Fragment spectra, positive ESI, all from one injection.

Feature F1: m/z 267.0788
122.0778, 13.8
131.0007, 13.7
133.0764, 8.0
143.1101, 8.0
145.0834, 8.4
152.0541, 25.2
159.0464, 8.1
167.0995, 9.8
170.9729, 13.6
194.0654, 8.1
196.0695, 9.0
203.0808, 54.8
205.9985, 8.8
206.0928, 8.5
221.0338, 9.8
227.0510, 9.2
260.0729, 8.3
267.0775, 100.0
Ion formula probably C10H16N2NaO3S+. A better scan would help confirm this. Retention time: 37 s.

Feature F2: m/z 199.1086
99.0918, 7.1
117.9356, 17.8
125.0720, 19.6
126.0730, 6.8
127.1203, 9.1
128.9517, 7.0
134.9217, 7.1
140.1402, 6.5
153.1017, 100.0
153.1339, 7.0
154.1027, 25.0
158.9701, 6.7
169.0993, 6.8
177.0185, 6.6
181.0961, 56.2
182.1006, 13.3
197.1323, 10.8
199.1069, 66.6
Likely formula C9H14N2O3 ([M+H]+, ion C9H15N2O3+). Retention time: 38 s.
Assigned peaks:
- 199.1069 precursor
- 181.0961 C9H13N2O2+ loss of H2O
- 153.1017 C8H13N2O+ loss of CH2O2
- 125.0720 C6H9N2O+ loss of C3H6O2
- 99.0918 C5H11N2+

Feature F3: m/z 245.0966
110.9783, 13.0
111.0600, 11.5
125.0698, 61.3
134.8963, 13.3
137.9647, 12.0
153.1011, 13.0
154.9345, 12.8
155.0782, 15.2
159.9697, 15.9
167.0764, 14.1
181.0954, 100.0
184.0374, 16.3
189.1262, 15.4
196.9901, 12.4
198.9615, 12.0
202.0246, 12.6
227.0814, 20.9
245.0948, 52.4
Ion formula probably C10H17N2O3S+. A better scan would help confirm this. Retention time: 38 s.

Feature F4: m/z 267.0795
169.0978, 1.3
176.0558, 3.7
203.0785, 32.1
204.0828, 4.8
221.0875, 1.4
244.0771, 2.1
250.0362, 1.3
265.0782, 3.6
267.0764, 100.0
Ion formula probably C10H16N2NaO3S+. Retention time: 43 s.
Assigned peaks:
- 267.0764 precursor
- 221.0875 C9H14N2NaO3+ loss of CH2S
- 203.0785 C9H12N2NaO2+ loss of CH4OS
- 169.0978 C8H13N2O2+ loss of C2H3NaOS
Candidates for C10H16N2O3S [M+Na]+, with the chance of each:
- Cyclo(L-Pro-OMet), C[S+]([O-])CCC1NC(=O)C2CCCN2C1=O (0.41)
- other (0.59)

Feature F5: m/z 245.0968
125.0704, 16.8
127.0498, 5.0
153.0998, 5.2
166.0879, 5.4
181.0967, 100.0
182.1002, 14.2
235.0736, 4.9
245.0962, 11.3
[M+H]+ of C10H16N2O3S; a weak lead is Cyclo(L-Pro-OMet), C[S+]([O-])CCC1NC(=O)C2CCCN2C1=O or something close to it. Class: Carboxylic acids and derivatives. Retention time: 43 s.
Assigned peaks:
- 245.0962 precursor
- 181.0967 C9H13N2O2+ loss of CH4OS
- 127.0498 C5H7N2O2+
- 125.0704 C6H9N2O+
Candidates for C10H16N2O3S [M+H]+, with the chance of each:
- Cyclo(L-Pro-OMet), C[S+]([O-])CCC1NC(=O)C2CCCN2C1=O (0.61)
- other (0.39)

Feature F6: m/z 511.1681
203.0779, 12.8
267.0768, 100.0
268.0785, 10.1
Ion formula probably C20H32N4NaO6S2+. Class: Carboxylic acids and derivatives. Retention time: 43 s.

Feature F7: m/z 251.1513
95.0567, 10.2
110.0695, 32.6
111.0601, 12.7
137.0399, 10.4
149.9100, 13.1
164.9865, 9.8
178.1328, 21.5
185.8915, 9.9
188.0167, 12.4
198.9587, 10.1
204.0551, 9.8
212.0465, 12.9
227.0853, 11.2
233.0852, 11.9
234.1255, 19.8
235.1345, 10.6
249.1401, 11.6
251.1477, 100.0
Formula candidates: C12H19N4O2+, score 0.30. Retention time: 49 s.

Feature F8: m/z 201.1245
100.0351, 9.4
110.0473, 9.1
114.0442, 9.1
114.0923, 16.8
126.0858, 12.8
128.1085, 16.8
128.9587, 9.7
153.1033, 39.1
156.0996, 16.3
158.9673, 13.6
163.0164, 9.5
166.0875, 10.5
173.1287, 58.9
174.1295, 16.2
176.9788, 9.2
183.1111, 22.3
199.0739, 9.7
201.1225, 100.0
Ion formula probably C9H17N2O3+. Retention time: 50 s.

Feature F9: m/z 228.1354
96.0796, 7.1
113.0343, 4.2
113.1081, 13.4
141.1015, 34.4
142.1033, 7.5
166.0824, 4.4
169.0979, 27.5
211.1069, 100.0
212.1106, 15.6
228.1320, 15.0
Likely formula C10H17N3O3 ([M+H]+, ion C10H18N3O3+). Class: Carboxylic acids and derivatives. Retention time: 55 s.
Assigned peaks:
- 228.1320 precursor
- 211.1069 C10H15N2O3+ loss of NH3
- 169.0979 C8H13N2O2+ loss of C2H5NO
- 141.1015 C7H13N2O+ loss of C3H5NO2
- 113.1081 C6H13N2+
- 113.0343 C4H5N2O2+
- 96.0796 C6H10N+
Candidates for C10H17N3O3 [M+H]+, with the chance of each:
- Cordycedipeptide A, CCC(C)C1NC(=O)C(CC(N)=O)NC1=O (0.39)
- CC(C)CC1NC(=O)C(CC(N)=O)NC1=O (0.20)
- other (0.41)

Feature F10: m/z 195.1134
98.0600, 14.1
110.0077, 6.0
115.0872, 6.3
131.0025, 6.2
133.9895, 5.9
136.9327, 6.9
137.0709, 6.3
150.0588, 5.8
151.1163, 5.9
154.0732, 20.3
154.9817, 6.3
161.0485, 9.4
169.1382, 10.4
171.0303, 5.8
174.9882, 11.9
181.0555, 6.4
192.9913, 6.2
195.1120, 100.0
Ion formula probably C10H15N2O2+. A better scan would help confirm this. Retention time: 61 s.

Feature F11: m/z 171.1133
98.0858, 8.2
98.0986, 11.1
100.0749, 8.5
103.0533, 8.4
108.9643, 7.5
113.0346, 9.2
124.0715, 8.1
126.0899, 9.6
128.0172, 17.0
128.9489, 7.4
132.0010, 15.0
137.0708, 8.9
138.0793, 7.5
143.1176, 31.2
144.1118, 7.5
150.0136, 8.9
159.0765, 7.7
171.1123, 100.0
Ion formula probably C8H15N2O2+. Retention time: 64 s.

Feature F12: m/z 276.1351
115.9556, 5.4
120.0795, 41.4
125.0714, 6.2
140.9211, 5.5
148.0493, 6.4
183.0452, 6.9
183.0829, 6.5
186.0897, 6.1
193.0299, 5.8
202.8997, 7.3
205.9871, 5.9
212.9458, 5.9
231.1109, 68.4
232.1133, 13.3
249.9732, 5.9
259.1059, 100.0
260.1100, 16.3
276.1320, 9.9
[M+H]+ of C14H17N3O3; a weak lead is Cyclo(S-Phe-S-Gln), NC(=O)CCC1NC(=O)C(Cc2ccccc2)NC1=O or something close to it. Class: Carboxylic acids and derivatives. Retention time: 98 s.
Assigned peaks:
- 276.1320 precursor
- 259.1059 C14H15N2O3+ loss of NH3
- 231.1109 C13H15N2O2+ loss of CH3NO
- 186.0897 C12H12NO+ loss of C2H6N2O2
- 183.0452 C12H7O2+ loss of C2H11N3O
- 148.0493 C7H6N3O+
- 125.0714 C6H9N2O+
- 120.0795 C8H10N+
Candidates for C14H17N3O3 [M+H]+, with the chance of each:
- Cyclo(S-Phe-S-Gln), NC(=O)CCC1NC(=O)C(Cc2ccccc2)NC1=O (0.60)
- other (0.40)

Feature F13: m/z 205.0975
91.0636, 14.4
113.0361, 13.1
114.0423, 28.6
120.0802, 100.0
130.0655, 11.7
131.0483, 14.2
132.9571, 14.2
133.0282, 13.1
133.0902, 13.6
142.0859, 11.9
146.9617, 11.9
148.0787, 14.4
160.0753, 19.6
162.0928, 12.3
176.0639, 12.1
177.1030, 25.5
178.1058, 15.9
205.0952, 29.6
Likely formula C11H12N2O2 ([M+H]+, ion C11H13N2O2+). Retention time: 106 s.
Assigned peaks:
- 205.0952 precursor
- 177.1030 C10H13N2O+ loss of CO
- 162.0928 C10H12NO+ loss of HNCO
- 160.0753 C10H10NO+ loss of CH3NO
- 133.0282 C8H5O2+ loss of C3H8N2
- 131.0483 C9H7O+ loss of C2H6N2O
- 130.0655 C9H8N+ loss of C2H5NO2
- 120.0802 C8H10N+ loss of C3H3NO2
- 113.0361 C4H5N2O2+ loss of C7H8
Candidates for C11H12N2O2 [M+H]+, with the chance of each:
- O=C1CNC(=O)C(Cc2ccccc2)N1 (0.14)
- other (0.86)

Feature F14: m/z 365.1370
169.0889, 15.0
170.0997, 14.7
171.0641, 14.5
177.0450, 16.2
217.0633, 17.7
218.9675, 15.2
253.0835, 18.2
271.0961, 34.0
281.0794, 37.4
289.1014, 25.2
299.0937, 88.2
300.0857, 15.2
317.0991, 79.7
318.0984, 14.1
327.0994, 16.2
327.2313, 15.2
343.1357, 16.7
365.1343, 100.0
Formula candidates: C17H21N2O7+, score 0.13. Retention time: 118 s.

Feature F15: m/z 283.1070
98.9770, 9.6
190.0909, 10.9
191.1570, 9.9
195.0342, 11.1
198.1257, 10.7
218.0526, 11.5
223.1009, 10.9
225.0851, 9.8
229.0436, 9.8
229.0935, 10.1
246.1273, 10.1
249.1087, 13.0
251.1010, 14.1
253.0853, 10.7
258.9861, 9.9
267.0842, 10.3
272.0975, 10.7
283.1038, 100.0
Ion formula C14H16N2NaO3+; adduct and structure open. This ion alone may not settle the call. Retention time: 119 s.

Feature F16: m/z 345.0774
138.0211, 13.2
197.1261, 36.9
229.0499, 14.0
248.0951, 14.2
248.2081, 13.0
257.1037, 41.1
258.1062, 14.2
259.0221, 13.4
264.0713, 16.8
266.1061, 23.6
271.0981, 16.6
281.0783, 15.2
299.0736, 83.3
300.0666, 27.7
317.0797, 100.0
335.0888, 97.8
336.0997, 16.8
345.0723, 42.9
Ion formula probably C21H13O5+. This ion alone may not settle the call. Much of the strong signal is not assigned to this ion. Retention time: 122 s.

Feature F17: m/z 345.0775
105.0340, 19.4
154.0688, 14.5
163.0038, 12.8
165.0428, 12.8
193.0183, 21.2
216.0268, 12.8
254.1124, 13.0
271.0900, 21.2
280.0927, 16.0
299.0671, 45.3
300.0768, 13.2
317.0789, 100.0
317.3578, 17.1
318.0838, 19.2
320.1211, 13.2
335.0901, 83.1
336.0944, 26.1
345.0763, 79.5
Ion formula probably C21H13O5+. This ion alone may not settle the call. Much of the strong signal is not assigned to this ion. Retention time: 123 s.

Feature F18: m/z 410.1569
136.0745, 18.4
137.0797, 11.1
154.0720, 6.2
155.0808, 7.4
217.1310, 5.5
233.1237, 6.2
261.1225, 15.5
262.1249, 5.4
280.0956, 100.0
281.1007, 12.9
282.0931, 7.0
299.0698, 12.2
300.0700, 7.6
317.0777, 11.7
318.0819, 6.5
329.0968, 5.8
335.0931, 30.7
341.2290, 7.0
Formula candidates: C18H24N3O8+, score 0.16. Retention time: 124 s.

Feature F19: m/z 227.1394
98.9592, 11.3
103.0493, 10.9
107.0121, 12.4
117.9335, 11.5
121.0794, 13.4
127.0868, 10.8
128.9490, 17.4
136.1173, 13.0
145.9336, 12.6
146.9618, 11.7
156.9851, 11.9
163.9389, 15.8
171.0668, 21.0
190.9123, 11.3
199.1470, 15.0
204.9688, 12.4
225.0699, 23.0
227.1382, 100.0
Ion formula probably C11H19N2O3+. A better scan would help confirm this. Much of the strong signal is not assigned to this ion. Retention time: 135 s.

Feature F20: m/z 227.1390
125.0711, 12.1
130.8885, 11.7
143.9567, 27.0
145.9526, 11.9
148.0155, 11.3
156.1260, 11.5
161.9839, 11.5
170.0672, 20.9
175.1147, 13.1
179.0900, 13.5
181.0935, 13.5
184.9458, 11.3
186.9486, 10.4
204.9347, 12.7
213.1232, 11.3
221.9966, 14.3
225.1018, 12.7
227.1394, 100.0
Ion formula probably C11H19N2O3+. A better scan would help confirm this. Much of the strong signal is not assigned to this ion. Retention time: 141 s.

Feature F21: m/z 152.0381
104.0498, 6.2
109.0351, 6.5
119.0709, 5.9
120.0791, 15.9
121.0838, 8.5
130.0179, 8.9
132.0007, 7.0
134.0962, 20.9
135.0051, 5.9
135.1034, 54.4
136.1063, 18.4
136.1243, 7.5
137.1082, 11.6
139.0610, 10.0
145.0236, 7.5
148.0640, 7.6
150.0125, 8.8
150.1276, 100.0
Not annotated. Retention time: 146 s.

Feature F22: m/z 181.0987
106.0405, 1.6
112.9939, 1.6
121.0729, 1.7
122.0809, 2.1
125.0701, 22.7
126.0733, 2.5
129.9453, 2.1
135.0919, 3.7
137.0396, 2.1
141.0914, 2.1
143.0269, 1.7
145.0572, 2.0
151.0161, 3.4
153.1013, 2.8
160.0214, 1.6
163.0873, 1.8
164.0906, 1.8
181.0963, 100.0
Ion formula probably C9H13N2O2+. Retention time: 160 s.
Assigned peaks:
- 181.0963 precursor
- 163.0873 C9H11N2O+ loss of H2O
- 153.1013 C8H13N2O+ loss of CO
- 141.0914 C8H13O2+ loss of CN2
- 135.0919 C8H11N2+ loss of CH2O2
- 125.0701 C6H9N2O+ loss of C3H4O

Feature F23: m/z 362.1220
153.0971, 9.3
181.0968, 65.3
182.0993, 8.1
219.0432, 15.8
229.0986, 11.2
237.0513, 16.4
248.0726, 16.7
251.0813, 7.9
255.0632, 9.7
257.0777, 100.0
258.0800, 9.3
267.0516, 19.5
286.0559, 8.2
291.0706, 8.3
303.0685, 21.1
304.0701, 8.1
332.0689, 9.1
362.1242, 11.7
Formula candidates: C14H24N3O4S2+, score 0.13. Retention time: 161 s.

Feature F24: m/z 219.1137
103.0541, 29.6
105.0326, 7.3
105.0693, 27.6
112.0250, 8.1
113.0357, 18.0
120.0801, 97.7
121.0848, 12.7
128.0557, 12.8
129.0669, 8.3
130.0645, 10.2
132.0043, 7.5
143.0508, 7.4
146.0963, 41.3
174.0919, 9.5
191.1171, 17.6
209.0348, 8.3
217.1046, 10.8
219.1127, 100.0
Ion formula probably C12H15N2O2+. Retention time: 174 s.
Assigned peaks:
- 219.1127 precursor
- 191.1171 C11H15N2O+ loss of CO
- 174.0919 C11H12NO+ loss of CH3NO
- 146.0963 C10H12N+ loss of C2H3NO2
- 130.0645 C9H8N+ loss of C3H7NO2
- 129.0669 C5H9N2O2+ loss of C7H6
- 120.0801 C8H10N+ loss of C4H5NO2
- 113.0357 C4H5N2O2+
- 105.0693 C8H9+
- 105.0326 C7H5O+
- 103.0541 C8H7+

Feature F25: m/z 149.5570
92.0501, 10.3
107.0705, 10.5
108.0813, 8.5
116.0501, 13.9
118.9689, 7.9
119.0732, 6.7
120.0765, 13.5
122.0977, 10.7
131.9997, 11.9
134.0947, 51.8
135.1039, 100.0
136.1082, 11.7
Not annotated. Retention time: 179 s.

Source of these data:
Source given for the study: mixed oral bacterial isolates
Mass spectrometer: maXis
Sample: material: biofilm extract
Study: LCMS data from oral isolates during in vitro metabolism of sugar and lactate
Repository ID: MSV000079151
